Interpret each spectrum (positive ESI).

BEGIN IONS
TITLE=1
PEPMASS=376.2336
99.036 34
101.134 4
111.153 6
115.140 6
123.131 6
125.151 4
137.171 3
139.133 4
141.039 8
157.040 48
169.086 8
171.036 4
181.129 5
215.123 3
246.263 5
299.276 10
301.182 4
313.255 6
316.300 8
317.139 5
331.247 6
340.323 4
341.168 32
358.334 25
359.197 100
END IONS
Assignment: Ion formula probably C18H34NO7+. This scan alone may not settle the call. Observed at 3.0 min.

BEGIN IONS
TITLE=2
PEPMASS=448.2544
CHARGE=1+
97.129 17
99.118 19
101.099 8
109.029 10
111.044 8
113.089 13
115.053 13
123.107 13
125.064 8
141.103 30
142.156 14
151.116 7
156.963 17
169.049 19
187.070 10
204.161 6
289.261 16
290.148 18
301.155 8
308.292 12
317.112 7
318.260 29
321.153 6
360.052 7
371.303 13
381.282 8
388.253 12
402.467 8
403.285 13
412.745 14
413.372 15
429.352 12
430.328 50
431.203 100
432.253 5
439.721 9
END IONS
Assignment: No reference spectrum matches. No confident formula. Low-mass fragments fit 141.103 C7H13N2O+, 111.044 C6H7O2+, 109.029 C6H5O2+. Observed at 14.4 min.

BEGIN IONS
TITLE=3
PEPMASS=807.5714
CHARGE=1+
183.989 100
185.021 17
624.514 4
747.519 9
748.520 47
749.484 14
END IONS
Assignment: Ion formula probably C46H81NO8P+. What was isolated is the M+1 isotope of that ion. Observed at 17.7 min.

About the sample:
Instrument: LTQ Velos ETD
Run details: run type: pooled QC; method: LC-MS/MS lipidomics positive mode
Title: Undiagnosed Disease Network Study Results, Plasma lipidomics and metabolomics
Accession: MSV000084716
